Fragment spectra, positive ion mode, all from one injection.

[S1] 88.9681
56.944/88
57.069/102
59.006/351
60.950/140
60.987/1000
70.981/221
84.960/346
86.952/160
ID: Likely inorganic or metal-containing ion. (p = 0.80). RT 210 s.

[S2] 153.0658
84.960/69
87.942/36
88.954/113
92.050/140 <C6H6N+ (loss of CH3NO2)>
95.014/39
102.945/43
104.959/80
107.026/35
108.046/60
120.953/112
121.003/46
122.970/38
136.040/1000 <C7H6NO2+ (loss of NH3)>
153.067/103 <C7H9N2O2+ (precursor)>
ID: Tentatively N1-Methyl-4-pyridone-3-carboxamide, Cn1ccc(=O)c(C(N)=O)c1 (C7H8N2O2, [M+H]+). This scan alone may not settle the call. (p = 0.58). RT 211 s.
Ranked candidates for C7H8N2O2 [M+H]+: 58% N1-Methyl-4-pyridone-3-carboxamide, Cn1ccc(=O)c(C(N)=O)c1; 42% something else

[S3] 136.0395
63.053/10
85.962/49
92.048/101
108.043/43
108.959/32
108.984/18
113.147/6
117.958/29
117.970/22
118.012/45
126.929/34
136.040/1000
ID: Mass differences fit CO to 108.043, CO2 to 92.048. RT 213 s.

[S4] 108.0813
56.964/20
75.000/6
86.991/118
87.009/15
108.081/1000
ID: The ion is C7H10N+. RT 217 s.

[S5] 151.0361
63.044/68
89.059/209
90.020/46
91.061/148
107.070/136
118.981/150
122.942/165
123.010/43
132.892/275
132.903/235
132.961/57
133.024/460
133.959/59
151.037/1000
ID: No confident match or formula. RT 219 s.

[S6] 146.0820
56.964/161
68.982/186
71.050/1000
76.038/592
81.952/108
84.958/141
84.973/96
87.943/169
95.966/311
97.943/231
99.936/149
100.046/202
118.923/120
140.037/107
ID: The ion is C6H12NO3+. Some main peaks are unassigned, so the spectrum may be mixed. RT 244 s.

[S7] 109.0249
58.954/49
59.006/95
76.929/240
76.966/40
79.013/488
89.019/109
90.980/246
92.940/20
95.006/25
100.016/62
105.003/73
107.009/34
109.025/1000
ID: Mass differences fit HF to 89.019, CH2O to 79.013. RT 252 s.

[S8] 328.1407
97.029/117 <C5H5O2+>
127.038/147
132.081/152 <C9H10N+>
141.109/113
161.065/113
166.088/435 <C9H12NO2+>
178.088/312
212.000/145
246.109/139
264.124/1000 <C14H18NO4+ (loss of CH2O2 + H2O)>
264.173/101
292.118/841 <C15H18NO5+ (loss of 2 H2O)>
292.907/107
310.129/520 <C15H20NO6+ (loss of H2O)>
ID: Likely formula C15H21NO7 ([M+H]+, ion C15H22NO7+). (p = 0.79). RT 261 s.

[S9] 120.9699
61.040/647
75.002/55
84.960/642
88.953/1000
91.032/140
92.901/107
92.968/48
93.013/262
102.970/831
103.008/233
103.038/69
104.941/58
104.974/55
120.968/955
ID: Likely inorganic or metal-containing ion. (p = 0.80). RT 267 s.

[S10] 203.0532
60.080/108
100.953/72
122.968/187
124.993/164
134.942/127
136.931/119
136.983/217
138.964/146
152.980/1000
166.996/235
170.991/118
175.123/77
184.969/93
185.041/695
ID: Ion formula probably C6H12NaO6+. The call may need more than this one scan. Some main peaks are unassigned, so the spectrum may be mixed. RT 269 s.

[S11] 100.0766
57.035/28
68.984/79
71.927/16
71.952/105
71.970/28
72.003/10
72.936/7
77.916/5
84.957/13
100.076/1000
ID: Ion formula probably C5H10NO+. RT 280 s.

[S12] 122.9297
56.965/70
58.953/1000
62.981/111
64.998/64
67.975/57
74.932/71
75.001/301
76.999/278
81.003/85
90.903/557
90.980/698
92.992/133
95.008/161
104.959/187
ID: Likely inorganic or metal-containing ion. (p = 0.80). RT 293 s.

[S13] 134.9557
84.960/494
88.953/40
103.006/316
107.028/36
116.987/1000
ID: Likely inorganic or metal-containing ion. (p = 0.80). RT 297 s.

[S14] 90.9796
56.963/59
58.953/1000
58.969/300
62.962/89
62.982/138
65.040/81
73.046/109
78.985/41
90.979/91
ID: Likely inorganic or metal-containing ion. (p = 0.80). RT 379 s.

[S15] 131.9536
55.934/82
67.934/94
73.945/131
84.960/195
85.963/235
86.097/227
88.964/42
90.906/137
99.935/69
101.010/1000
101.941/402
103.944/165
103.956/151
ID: Likely inorganic or metal-containing ion. (p = 0.65). RT 389 s.

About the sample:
Organism: Mus musculus
Acquired on: 6545 Q-TOF LC/MS
Preparation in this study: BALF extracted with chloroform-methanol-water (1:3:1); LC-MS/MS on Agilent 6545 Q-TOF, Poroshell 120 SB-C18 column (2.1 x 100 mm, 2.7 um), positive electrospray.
Extract: chloroform-methanol-water (1:3:1)
Material: bronchoalveolar lavage fluid
Treatment: IL-4 engineered extracellular vesicles
Health: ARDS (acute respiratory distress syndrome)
Latitude and longitude as deposited: 40.00 N, 83.02 W
Study: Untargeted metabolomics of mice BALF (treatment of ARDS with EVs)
Tags: BALF, Mouse, ARDS, Lung inflammation, Extracellular vesicles
